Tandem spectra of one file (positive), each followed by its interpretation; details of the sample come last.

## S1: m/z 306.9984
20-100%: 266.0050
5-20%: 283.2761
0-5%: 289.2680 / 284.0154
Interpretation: Reads as inorganic or metal-containing ion. This scan alone may not settle the call. (p = 0.78). Elutes at 1503 s. Collision energy 35.

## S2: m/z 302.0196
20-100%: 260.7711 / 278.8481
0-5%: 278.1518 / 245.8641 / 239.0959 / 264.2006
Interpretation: Reads as inorganic or metal-containing ion. This scan alone may not settle the call. (p = 0.78). Elutes at 1503 s. Collision energy 35.

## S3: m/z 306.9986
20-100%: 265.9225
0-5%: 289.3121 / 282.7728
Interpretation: Reads as inorganic or metal-containing ion. This scan alone may not settle the call. (p = 0.78). Elutes at 1505 s. Collision energy 35.

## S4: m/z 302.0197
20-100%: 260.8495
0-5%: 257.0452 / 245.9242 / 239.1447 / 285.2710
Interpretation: Reads as inorganic or metal-containing ion. (p = 0.65). Elutes at 1506 s. Collision energy 35.

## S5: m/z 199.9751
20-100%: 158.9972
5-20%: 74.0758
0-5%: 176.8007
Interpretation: Reads as inorganic or metal-containing ion. This scan alone may not settle the call. (p = 0.78) The spectrum may be mixed. Elutes at 1508 s. Collision energy 35.

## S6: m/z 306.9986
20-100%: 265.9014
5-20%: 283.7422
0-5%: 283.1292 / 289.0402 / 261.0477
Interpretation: Reads as inorganic or metal-containing ion. (p = 0.80). Elutes at 1508 s. Collision energy 35.

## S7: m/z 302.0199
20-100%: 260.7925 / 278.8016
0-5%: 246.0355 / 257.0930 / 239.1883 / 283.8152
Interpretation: Reads as inorganic or metal-containing ion. (p = 0.65). Elutes at 1509 s. Collision energy 35.

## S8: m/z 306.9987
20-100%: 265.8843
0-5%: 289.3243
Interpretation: Reads as inorganic or metal-containing ion. This scan alone may not settle the call. (p = 0.78). Elutes at 1510 s. Collision energy 35.

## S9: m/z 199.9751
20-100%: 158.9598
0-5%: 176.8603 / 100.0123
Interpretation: Reads as inorganic or metal-containing ion. This scan alone may not settle the call. (p = 0.78) The spectrum may be mixed. Elutes at 1511 s. Collision energy 35.

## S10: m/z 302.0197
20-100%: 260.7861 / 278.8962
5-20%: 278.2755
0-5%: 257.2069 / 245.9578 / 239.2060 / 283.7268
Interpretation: Reads as inorganic or metal-containing ion. This scan alone may not settle the call. (p = 0.78). Elutes at 1511 s. Collision energy 35.

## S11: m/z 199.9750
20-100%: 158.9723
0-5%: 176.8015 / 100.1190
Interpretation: Reads as inorganic or metal-containing ion. This scan alone may not settle the call. (p = 0.78) The spectrum may be mixed. Elutes at 1512 s. Collision energy 35.

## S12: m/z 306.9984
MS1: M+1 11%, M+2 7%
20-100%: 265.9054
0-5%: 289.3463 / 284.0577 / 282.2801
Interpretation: Reads as inorganic or metal-containing ion. (p = 0.65). Elutes at 1513 s. Collision energy 35.

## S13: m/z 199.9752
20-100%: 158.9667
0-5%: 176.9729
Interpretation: Reads as inorganic or metal-containing ion. This scan alone may not settle the call. (p = 0.78) The spectrum may be mixed. Elutes at 1515 s. Collision energy 35.

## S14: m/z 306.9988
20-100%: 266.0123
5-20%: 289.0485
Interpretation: Reads as inorganic or metal-containing ion. This scan alone may not settle the call. (p = 0.78). Elutes at 1515 s. Collision energy 35.

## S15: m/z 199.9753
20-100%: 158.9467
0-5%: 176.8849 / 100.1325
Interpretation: Reads as inorganic or metal-containing ion. This scan alone may not settle the call. (p = 0.78) The spectrum may be mixed. Elutes at 1517 s. Collision energy 35.

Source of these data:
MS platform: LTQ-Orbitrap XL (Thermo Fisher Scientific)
This injection: blank or medium control
Title: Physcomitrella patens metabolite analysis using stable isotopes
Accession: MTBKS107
